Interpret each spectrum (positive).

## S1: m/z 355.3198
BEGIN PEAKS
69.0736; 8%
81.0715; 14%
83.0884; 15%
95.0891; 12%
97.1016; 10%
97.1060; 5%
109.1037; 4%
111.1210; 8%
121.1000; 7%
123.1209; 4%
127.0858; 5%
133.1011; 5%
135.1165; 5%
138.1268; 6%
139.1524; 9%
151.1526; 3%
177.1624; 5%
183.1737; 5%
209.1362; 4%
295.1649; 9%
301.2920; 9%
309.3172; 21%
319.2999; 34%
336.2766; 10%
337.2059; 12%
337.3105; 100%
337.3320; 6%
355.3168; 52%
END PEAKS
Losses from the precursor: H2O to 337.3105, 2 H2O to 319.2999, CH2O2 to 309.3172. Candidate ion formulas, none certain: C22H43O3+, score 0.91. If C22H43O3+: main product ions: 337.3105 C22H41O2+, 319.2999 C22H39O+, 309.3172 C21H41O+, 135.1165 C10H15+, 133.1011 C10H13+, 97.1016 C7H13+. Observed at 77 s.

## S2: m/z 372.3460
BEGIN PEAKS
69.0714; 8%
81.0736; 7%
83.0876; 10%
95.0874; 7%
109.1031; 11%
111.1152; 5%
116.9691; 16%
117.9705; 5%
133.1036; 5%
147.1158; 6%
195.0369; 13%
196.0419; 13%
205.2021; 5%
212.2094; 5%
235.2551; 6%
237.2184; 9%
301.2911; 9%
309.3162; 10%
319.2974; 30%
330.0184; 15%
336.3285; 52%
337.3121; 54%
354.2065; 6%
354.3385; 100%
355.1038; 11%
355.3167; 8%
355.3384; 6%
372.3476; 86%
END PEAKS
Tentative composition C22H46NO3+. This spectrum alone may not be enough to confirm it. Observed at 78 s.
Chance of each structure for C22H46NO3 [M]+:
- 2-hexadecanoyloxyethyl-(2-hydroxyethyl)-dimethylazanium, CCCCCCCCCCCCCCCC(=O)OCC[N+](C)(C)CCO (0.32)
- none of these (0.68)
Peak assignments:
- 301.2911: C22H37+ loss of H9NO3
- 309.3162: C21H41O+ loss of CH5NO2
- 336.3285: C22H42NO+ loss of 2 H2O
- 337.3121: C22H41O2+ loss of H2O + NH3
- 354.3385: C22H44NO2+ loss of H2O
- 372.3476: C22H46NO3+ precursor

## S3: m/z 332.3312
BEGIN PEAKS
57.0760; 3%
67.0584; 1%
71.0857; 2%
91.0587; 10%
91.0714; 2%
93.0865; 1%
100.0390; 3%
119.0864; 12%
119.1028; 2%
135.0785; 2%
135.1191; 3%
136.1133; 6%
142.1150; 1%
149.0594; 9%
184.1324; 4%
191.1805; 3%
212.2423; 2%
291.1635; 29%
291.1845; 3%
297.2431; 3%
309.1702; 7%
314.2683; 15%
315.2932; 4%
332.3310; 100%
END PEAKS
Tentative composition C23H42N+. This scan alone may not settle the call. Observed at 80 s.

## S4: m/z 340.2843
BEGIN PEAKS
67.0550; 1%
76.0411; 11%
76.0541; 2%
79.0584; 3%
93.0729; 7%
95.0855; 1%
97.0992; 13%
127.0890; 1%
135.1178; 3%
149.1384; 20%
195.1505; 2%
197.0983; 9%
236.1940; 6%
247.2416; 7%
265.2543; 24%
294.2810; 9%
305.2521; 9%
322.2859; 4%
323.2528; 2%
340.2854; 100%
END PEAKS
Tentatively the lipid FA 18:1 amide of glycine (C20H37NO3, [M+H]+). Observed at 80 s.

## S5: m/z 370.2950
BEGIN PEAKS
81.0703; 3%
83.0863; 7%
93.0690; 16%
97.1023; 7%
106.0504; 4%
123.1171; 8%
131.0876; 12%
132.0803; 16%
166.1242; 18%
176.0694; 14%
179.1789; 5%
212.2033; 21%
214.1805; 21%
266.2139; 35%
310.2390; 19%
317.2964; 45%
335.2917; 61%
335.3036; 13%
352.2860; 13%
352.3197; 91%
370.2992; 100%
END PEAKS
Losses from the precursor: H2O to 352.2860. Low-mass fragments fit 132.0803 C9H10N+, 123.1171 C9H15+, 97.1023 C7H13+, 83.0863 C6H11+. Observed at 80 s.

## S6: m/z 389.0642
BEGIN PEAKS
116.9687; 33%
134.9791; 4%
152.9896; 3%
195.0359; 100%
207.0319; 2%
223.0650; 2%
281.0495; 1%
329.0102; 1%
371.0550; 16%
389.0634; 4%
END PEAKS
Possibly a dimer of the ion at 195.0359. Losses from the precursor: H2O to 371.0550. Observed at 83 s.

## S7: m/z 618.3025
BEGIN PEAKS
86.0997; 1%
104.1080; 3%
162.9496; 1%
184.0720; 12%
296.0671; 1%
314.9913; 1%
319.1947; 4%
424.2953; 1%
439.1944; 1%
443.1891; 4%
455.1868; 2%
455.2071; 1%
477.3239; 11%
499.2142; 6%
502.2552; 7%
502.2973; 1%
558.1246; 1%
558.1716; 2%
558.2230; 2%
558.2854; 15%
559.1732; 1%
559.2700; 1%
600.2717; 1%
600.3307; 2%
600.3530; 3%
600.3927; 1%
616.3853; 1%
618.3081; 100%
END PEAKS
Losses from the precursor: C2H4O2 to 558.2854. Low-mass fragments fit 104.1080 C5H14NO+. Observed at 84 s.

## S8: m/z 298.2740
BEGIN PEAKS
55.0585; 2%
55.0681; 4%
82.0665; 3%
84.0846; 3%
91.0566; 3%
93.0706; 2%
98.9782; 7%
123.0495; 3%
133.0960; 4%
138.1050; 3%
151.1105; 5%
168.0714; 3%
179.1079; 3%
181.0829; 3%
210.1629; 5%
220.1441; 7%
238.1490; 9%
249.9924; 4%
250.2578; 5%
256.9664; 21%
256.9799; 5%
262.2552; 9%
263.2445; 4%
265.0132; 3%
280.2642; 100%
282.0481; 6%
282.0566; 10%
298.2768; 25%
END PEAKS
C18H36NO2+; most likely C18H35NO2 as [M+H]+. No structure assigned. Observed at 85 s.
Peak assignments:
- 280.2642: C18H34NO+ loss of H2O
- 298.2768: C18H36NO2+ precursor

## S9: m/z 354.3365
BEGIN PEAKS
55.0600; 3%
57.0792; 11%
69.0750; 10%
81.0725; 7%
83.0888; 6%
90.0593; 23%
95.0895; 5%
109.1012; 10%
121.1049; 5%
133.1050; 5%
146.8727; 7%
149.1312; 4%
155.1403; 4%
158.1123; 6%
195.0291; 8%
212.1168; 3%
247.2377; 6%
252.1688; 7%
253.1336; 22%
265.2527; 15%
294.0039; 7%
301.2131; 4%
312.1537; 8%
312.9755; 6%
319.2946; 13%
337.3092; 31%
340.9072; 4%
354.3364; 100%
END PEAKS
Tentative composition C22H44NO2+. Observed at 85 s.

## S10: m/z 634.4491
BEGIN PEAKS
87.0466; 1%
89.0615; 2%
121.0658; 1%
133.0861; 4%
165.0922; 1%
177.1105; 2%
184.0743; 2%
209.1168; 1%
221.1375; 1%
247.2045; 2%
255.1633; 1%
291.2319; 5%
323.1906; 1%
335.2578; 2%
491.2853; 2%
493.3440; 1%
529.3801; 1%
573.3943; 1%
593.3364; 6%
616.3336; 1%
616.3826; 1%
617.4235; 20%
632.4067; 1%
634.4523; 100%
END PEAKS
Tentative composition C33H64NO10+. This scan alone may not settle the call. Observed at 87 s.

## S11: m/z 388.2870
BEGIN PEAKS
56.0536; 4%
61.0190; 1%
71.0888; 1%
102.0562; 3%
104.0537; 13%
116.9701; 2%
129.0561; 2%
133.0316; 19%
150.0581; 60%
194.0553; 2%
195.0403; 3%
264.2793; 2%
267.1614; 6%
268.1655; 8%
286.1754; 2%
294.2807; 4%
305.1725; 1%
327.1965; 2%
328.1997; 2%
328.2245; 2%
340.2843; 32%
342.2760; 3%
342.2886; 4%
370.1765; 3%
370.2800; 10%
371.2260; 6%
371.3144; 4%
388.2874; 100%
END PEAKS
Tentatively Met-C16:0, CCCCCCCCCCCCCCCC(=O)NC(CCSC)C(=O)O or a related isomer (C21H41NO3S, [M+H]+). Likely class: Carboxylic acids and derivatives. Observed at 88 s.
Chance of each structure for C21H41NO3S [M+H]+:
- Met-C16:0, CCCCCCCCCCCCCCCC(=O)NC(CCSC)C(=O)O (0.56)
- none of these (0.44)
Peak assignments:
- 102.0562: C4H8NO2+
- 104.0537: C4H10NS+
- 133.0316: C5H9O2S+
- 150.0581: C5H12NO2S+
- 294.2807: C19H36NO+ loss of C2H6O2S
- 340.2843: C20H38NO3+ loss of CH4S
- 370.2800: C21H40NO2S+ loss of H2O
- 388.2874: C21H42NO3S+ precursor

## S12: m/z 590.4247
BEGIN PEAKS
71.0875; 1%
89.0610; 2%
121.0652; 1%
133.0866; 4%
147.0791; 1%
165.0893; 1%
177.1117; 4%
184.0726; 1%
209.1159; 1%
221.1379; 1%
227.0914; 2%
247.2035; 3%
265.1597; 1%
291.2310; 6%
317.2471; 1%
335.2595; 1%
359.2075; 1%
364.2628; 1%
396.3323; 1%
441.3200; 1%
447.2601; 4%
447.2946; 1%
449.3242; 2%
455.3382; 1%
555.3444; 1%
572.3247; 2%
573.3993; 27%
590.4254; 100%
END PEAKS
Tentatively CCCCCCCCCc1ccc(OCCOCCOCCOCCOCCOCCOCCOCCO)cc1 or a related isomer (C31H56O9, [M+NH4]+). Likely class: Phenol ethers. Observed at 89 s.
Chance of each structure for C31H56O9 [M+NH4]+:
- CCCCCCCCCc1ccc(OCCOCCOCCOCCOCCOCCOCCOCCO)cc1 (0.43)
- CCCCCCC(C)(C)c1ccc(OCCOCCOCCOCCOCCOCCOCCOCCO)cc1 (0.11)
- CCCCC(CCCC)c1ccc(OCCOCCOCCOCCOCCOCCOCCOCCO)cc1 (0.04)
- CCC(C)CCC(CC)c1ccc(OCCOCCOCCOCCOCCOCCOCCOCCO)cc1 (0.04)
- none of these (0.38)
Peak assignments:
- 227.0914: C11H15O5+
- 291.2310: C19H31O2+
- 447.2601: C22H39O9+
- 573.3993: C31H57O9+ loss of NH3
- 590.4254: C31H60NO9+ precursor

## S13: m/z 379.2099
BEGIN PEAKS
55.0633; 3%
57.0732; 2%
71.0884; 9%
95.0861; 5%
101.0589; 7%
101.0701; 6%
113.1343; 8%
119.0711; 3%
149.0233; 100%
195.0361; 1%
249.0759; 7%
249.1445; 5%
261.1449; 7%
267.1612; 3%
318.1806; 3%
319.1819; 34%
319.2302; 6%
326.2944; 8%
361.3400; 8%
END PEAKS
C21H31O6+; most likely C21H30O6 as [M+H]+. No structure assigned. Likely class: Benzene and substituted derivatives. This scan alone may not settle the call. Observed at 91 s.
Peak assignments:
- 95.0861: C7H11+
- 149.0233: C8H5O3+
- 249.0759: C13H13O5+

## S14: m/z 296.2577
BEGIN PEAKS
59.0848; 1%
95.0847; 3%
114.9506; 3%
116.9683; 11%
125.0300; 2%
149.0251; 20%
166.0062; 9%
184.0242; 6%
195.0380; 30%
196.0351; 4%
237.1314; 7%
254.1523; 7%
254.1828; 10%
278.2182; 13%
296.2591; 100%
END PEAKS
Tentative composition C18H34NO2+. This scan alone may not settle the call. Observed at 92 s.

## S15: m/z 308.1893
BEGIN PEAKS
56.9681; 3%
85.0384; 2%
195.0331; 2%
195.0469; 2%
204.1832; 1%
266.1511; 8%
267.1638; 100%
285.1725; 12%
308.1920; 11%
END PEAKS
Candidate ion formulas, none certain: C14H30NO4S+, score 0.12. Observed at 93 s.

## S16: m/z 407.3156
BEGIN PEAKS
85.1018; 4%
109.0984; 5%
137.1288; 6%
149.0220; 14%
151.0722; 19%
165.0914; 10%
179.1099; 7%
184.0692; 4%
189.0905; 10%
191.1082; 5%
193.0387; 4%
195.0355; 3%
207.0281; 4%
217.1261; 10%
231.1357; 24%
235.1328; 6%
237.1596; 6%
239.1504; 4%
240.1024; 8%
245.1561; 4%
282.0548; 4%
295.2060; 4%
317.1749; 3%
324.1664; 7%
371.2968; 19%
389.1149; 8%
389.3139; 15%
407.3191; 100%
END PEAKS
Tentative composition C25H43O4+. Observed at 93 s.

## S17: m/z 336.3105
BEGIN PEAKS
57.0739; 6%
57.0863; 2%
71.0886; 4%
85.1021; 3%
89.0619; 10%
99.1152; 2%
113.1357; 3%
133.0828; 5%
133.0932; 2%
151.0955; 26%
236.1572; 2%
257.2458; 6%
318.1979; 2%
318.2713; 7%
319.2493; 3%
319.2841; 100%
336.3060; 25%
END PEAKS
Tentative composition C18H42NO4+. This ion alone may not settle the call. Observed at 95 s.
Peak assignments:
- 319.2841: C18H39O4+ loss of NH3

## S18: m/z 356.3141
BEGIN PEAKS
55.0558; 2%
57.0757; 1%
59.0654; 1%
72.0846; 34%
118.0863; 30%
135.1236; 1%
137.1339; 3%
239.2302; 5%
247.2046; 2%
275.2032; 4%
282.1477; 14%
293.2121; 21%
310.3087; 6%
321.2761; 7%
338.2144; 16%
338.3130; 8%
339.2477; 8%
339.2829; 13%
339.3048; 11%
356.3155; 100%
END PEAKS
Tentative composition C21H42NO3+. This scan alone may not settle the call. Observed at 95 s.

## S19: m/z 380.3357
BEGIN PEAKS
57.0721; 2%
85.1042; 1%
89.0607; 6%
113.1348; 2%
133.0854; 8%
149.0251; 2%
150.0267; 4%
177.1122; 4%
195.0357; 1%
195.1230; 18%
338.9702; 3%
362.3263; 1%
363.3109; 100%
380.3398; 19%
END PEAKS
[M+NH4]+ of C20H42O5; probably 3,6,9,12-Tetraoxatetracosan-1-ol, CCCCCCCCCCCCOCCOCCOCCOCCO or a near isomer. Likely class: Organooxygen compounds. Observed at 96 s.
Chance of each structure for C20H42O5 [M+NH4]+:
- 3,6,9,12-Tetraoxatetracosan-1-ol, CCCCCCCCCCCCOCCOCCOCCOCCO (0.73)
- 2-[2-[2-[2-(9-methylundecoxy)ethoxy]ethoxy]ethoxy]ethanol, CCC(C)CCCCCCCCOCCOCCOCCOCCO (0.03)
- 2-[2-[2-[2-(10-methylundecoxy)ethoxy]ethoxy]ethoxy]ethanol, CC(C)CCCCCCCCCOCCOCCOCCOCCO (0.03)
- none of these (0.21)
Peak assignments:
- 195.1230: C8H19O5+
- 363.3109: C20H43O5+ loss of NH3
- 380.3398: C20H46NO5+ precursor

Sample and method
Source given for the study: Homo sapiens/Rattus norvegicus
Method: QTOF positive mode
Data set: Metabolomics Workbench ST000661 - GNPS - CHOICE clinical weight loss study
